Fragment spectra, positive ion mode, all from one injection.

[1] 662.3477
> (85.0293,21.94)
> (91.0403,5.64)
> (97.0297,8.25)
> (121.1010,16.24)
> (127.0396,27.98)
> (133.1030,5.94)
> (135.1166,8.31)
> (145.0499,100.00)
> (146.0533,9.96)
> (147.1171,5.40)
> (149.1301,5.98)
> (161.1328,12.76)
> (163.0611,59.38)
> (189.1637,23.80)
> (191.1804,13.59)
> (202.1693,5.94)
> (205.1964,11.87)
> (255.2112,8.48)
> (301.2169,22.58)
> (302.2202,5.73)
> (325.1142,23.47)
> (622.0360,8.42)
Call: Low-mass fragments fit 161.1328 C12H17+, 147.1171 C11H15+, 145.0499 C6H9O4+, 135.1166 C10H15+, 127.0396 C6H7O3+, 121.1010 C9H13+. Retention time: 5.1 min.

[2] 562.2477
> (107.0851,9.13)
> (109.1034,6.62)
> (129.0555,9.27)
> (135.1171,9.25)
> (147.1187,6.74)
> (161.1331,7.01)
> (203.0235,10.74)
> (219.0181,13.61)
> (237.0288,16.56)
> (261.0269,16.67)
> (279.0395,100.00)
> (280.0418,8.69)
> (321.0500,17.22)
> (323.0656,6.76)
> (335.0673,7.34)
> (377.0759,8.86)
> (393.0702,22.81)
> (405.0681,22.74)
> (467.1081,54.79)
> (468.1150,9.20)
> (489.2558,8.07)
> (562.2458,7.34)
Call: Low-mass fragments fit 161.1331 C12H17+, 135.1171 C10H15+, 129.0555 C6H9O3+, 107.0851 C8H11+. Retention time: 5.1 min.

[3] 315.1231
> (105.0341,28.56) <C7H5O+>
> (106.0404,3.81)
> (149.0603,100.00) <C9H9O2+ loss of C9H10O3>
> (150.0646,12.89)
> (313.1974,4.02)
Call: Tentatively Diethylene glycol dibenzoate, O=C(OCCOCCOC(=O)c1ccccc1)c1ccccc1 (C18H18O5, [M+H]+). (p = 0.69). Retention time: 5.2 min.
Chance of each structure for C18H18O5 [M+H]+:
  0.69 Diethylene glycol dibenzoate, O=C(OCCOCCOC(=O)c1ccccc1)c1ccccc1
  0.31 not listed

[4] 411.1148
> (69.0343,5.14) <C4H5O+>
> (85.0291,38.57) <C4H5O2+>
> (87.0086,12.50) <C3H3O3+>
> (97.0288,17.31) <C5H5O2+>
> (99.0479,7.69)
> (105.0191,31.08) <C3H5O4+>
> (109.0049,4.81)
> (109.0283,25.10) <C6H5O2+>
> (110.0239,4.43)
> (127.0392,100.00) <C6H7O3+>
> (128.0403,4.20)
> (129.0182,8.07) <C5H5O4+>
> (145.0485,36.04)
> (147.0298,8.77) <C5H7O5+>
> (159.0278,19.06)
> (189.0396,12.93) <C7H9O6+>
> (213.0390,8.73) <C9H9O6+ loss of C6H14O7>
> (231.0503,13.35) <C9H11O7+ loss of C6H12O6>
> (249.0629,4.48)
Call: Tentative composition C15H23O13+. (p = 0.80). Retention time: 5.5 min.
Chance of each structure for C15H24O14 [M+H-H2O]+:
  0.11 O=C(O)CC(=O)OCC1OC(OC2C(CO)OC(O)C(O)C2O)C(O)C(O)C1O (in silico)
  0.06 O=C(O)CC(=O)OCC1OC(OCC2OC(O)C(O)C(O)C2O)C(O)C(O)C1O (in silico)
  0.83 not listed

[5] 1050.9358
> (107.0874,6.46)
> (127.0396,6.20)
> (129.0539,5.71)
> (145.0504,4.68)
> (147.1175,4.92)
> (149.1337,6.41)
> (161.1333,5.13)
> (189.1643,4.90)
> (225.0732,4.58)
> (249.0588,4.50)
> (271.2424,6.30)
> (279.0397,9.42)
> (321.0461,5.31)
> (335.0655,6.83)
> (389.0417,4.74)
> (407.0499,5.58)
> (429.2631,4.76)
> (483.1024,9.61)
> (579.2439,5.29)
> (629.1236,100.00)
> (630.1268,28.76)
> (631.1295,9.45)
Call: Low-mass fragments fit 161.1333 C12H17+, 127.0396 C6H7O3+. Retention time: 5.5 min.

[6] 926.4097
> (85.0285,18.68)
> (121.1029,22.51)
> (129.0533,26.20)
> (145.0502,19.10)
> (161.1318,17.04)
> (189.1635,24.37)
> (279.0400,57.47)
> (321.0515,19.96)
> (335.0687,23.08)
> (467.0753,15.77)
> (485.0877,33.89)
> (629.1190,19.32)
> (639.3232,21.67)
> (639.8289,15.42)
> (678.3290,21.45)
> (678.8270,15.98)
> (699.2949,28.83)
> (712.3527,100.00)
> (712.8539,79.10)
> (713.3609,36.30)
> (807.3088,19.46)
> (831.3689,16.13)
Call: Low-mass fragments fit 85.0285 C4H5O2+. Retention time: 5.7 min.

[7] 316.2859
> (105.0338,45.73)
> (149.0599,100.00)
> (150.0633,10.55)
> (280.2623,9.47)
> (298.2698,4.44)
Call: Tentative composition C18H38NO3+. Retention time: 6.2 min.

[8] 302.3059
> (88.0752,4.21) <C4H10NO+>
> (106.0854,7.95) <C4H12NO2+ loss of C14H28>
> (258.2832,3.11)
> (284.2959,15.83) <C18H38NO+ loss of H2O>
> (285.2988,6.78)
> (302.3062,100.00) <precursor>
Call: C18H40NO2+; most likely C18H39NO2 as [M+H]+. No structure assigned. A better scan would help confirm this. (p = 0.88). Retention time: 6.4 min.
Chance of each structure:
  0.31 2,2'-(Tetradecylimino)diethanol, CCCCCCCCCCCCCCN(CCO)CCO as [M+H]+
  0.03 stearic acid, CCCCCCCCCCCCCCCCCC(=O)O as [M+NH4]+
  0.66 not listed

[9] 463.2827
> (79.0528,3.56)
> (81.0712,4.68)
> (83.0854,4.79) <C6H11+>
> (93.0701,4.76) <C7H9+>
> (95.0858,14.95) <C7H11+>
> (97.1025,3.91)
> (98.9843,10.60) <H4O4P+>
> (107.0883,4.01)
> (109.1017,8.24) <C8H13+>
> (121.1021,5.46) <C9H13+>
> (123.1173,6.07) <C9H15+>
> (127.0161,13.11) <C2H8O4P+>
> (147.1155,5.16)
> (155.0114,8.72) <C3H8O5P+>
> (175.1495,3.05)
> (183.0398,12.89)
> (201.0501,8.64)
> (263.2377,7.87) <C18H31O+>
> (337.2753,100.00) <C21H37O3+ loss of C2H7O4P>
> (338.2785,28.74)
> (339.2807,3.08)
> (460.3311,5.43)
Call: [M+H]+ of C23H43O7P; a weak lead is CCCCCC=CCC=CCCCCCCCC(=O)OCC(O)COP(=O)(O)OCC or something close to it. Likely class: Glycerophospholipids. (p = 0.53). Retention time: 7.5 min.
Chance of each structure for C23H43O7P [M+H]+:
  0.41 CCCCCC=CCC=CCCCCCCCC(=O)OCC(O)COP(=O)(O)OCC
  0.05 CCCCCC=CCC=CCCCCCCCC(=O)OC(CO)COP(=O)(O)OCC (in silico)
  0.54 not listed

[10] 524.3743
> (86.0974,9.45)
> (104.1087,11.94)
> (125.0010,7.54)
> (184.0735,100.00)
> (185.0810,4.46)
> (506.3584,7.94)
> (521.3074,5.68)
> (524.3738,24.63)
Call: Formula candidates: C33H50NO4+, score 0.15. Retention time: 7.7 min.

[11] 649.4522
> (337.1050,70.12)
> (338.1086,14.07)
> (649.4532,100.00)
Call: Tentative composition C32H66NaO11+. Another ion of the same compound would help confirm this. Retention time: 7.7 min.

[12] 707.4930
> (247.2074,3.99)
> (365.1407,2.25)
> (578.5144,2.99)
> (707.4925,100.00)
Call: Tentative composition C35H72NaO12+. Another ion of the same compound would help confirm this. Retention time: 8.1 min.

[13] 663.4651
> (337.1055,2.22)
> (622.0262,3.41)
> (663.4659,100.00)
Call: Tentative composition C33H68NaO11+. Another ion of the same compound would help confirm this. Retention time: 8.1 min.

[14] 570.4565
> (133.0865,100.00) <C6H13O3+>
> (177.1109,49.76)
> (371.2278,73.10) <C16H35O9+ loss of C13H29N>
> (372.2338,19.85)
Call: Tentative composition C29H64NO9+. (p = 0.72). Retention time: 8.2 min.

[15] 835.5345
> (95.0866,1.92)
> (97.1007,1.06)
> (123.1163,3.00)
> (137.1338,1.05)
> (147.1166,1.21)
> (149.1325,1.32)
> (163.1501,1.03)
> (221.2241,1.12)
> (239.2377,2.97)
> (263.2347,4.87)
> (313.2732,3.63)
> (319.2618,1.12)
> (337.2694,2.86)
> (573.4816,1.12)
> (575.5040,100.00) <C37H67O4+>
> (576.3572,1.01)
> (576.5067,45.31)
> (577.5131,12.63)
> (578.5198,2.46)
Call: Tentatively the lipid PI 34:2 (C43H79O13P, [M+H]+). (p = 0.64). Retention time: 8.6 min.

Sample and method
Source given for the study: food metagenome
Mass spectrometer: maXis
Sample metadata: food category: food_source_plant; extract: ethanol-water (19:1); material: Pepper_hot_chili_raw; setting: solid material, frozen; method: C18 reverse phase UHPLC, ESI positive, Bruker maXis impact HD
Study: GFOP - Food - Beverage - Data set 1
